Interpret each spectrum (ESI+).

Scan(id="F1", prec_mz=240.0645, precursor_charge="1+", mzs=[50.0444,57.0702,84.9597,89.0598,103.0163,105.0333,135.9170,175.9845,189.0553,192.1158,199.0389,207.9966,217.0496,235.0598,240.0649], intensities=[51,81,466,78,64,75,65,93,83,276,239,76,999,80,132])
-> Probably not a sample metabolite as such: calcium adduct ion, CaC8H14N3O3+. Retention time: 7.7 min.

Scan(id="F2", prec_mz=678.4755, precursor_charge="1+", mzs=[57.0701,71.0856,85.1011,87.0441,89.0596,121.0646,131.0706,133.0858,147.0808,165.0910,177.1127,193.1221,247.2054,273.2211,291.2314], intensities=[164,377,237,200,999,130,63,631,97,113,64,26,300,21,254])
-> [M+NH4]+ of C35H64O11; a weak lead is CC(C)CCCCCCc1ccc(OCCOCCOCCOCCOCCOCCOCCOCCOCCOCCO)cc1 or something close to it. Retention time: 7.8 min.
Possible structures for C35H64O11 [M+NH4]+ (probability): 29% CCCCCCCCCc1ccc(OCCOCCOCCOCCOCCOCCOCCOCCOCCOCCO)cc1 | 14% CCCCCCC(C)(C)c1ccc(OCCOCCOCCOCCOCCOCCOCCOCCOCCOCCO)cc1 | 6% CC(C)C(C)CC(C)(C)c1ccc(OCCOCCOCCOCCOCCOCCOCCOCCOCCOCCO)cc1 | 3% CC(C)CCCCCCc1ccc(OCCOCCOCCOCCOCCOCCOCCOCCOCCOCCO)cc1 | 48% other
Peaks: 57.0701: C4H9+ | 71.0856: C5H11+ | 85.1011: C6H13+ | 87.0441: C4H7O2+ | 89.0596: C4H9O2+ | 121.0646: C8H9O+ | 131.0706: C6H11O3+ | 133.0858: C6H13O3+ | 147.0808: C10H11O+ | 165.0910: C10H13O2+ | 177.1127: C8H17O4+ | 247.2054: C17H27O+ | 291.2314: C19H31O2+

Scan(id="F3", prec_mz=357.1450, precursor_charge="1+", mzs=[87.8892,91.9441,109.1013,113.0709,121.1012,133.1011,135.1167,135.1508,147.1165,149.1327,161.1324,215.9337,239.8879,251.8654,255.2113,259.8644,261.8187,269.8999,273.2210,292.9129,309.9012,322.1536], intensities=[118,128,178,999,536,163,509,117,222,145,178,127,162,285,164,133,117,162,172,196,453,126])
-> Small ions: 161.1324 C12H17+, 149.1327 C11H17+, 147.1165 C11H15+, 135.1167 C10H15+, 133.1011 C10H13+, 121.1012 C9H13+, 113.0709 C5H9N2O+, 109.1013 C8H13+. No formula scored well. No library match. Retention time: 7.8 min.

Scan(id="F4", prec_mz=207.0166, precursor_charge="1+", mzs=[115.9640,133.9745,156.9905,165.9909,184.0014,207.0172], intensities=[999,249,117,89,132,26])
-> Reads as inorganic or metal-containing ion. Retention time: 7.8 min.

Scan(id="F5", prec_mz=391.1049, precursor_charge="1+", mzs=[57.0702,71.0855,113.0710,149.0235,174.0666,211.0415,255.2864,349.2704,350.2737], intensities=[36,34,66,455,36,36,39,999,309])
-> The ion is C21H21NaO4P+. Another ion of the same compound would help confirm this. Some main peaks are unassigned, so the spectrum may be mixed. Retention time: 7.8 min.

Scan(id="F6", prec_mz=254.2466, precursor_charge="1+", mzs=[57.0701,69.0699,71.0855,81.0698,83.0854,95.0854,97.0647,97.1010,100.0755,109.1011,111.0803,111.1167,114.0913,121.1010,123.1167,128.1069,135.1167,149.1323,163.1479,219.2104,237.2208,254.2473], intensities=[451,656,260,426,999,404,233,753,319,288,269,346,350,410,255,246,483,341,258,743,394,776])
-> Likely formula C16H31NO ([M+H]+, ion C16H32NO+). Class: Fatty Acyls. Retention time: 7.8 min.
Peaks: 57.0701: C4H9+ | 69.0699: C5H9+ | 71.0855: C5H11+ | 81.0698: C6H9+ | 83.0854: C6H11+ | 95.0854: C7H11+ | 97.0647: C6H9O+ | 97.1010: C7H13+ | 100.0755: C5H10NO+ | 109.1011: C8H13+ | 111.0803: C7H11O+ | 111.1167: C8H15+ | 114.0913: C6H12NO+ | 121.1010: C9H13+ | 123.1167: C9H15+ | 128.1069: C7H14NO+ | 135.1167: C10H15+ | 219.2104: C16H27+ | 237.2208: C16H29O+ | 254.2473: C16H32NO+ (precursor)

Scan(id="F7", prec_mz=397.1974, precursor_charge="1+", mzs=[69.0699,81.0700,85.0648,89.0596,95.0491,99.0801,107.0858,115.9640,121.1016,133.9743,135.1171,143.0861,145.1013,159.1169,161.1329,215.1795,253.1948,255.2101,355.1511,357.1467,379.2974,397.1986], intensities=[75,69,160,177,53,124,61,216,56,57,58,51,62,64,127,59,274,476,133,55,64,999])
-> Tentative composition C22H30NaO5+. This scan alone may not settle the call. Retention time: 7.9 min.
Peaks: 69.0699: C5H9+ | 81.0700: C6H9+ | 85.0648: C5H9O+ | 95.0491: C6H7O+ | 99.0801: C6H11O+ | 107.0858: C8H11+ | 121.1016: C9H13+ | 135.1171: C10H15+ | 143.0861: C11H11+ | 145.1013: C11H13+ | 159.1169: C12H15+ | 161.1329: C12H17+ | 215.1795: C16H23+ | 253.1948: C19H25+ | 255.2101: C19H27+ | 355.1511: C19H24NaO5+ | 397.1986: C22H30NaO5+ (precursor)

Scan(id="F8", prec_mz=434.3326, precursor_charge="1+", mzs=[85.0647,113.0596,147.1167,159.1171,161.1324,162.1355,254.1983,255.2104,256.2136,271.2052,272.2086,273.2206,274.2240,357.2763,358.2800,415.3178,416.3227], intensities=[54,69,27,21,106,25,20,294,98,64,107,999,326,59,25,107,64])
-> Small ions: 161.1324 C12H17+, 113.0596 C6H9O2+, 85.0647 C5H9O+. No formula scored well. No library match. Retention time: 7.9 min.

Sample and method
Source: Ovis aries
MS platform: Q Exactive
Sample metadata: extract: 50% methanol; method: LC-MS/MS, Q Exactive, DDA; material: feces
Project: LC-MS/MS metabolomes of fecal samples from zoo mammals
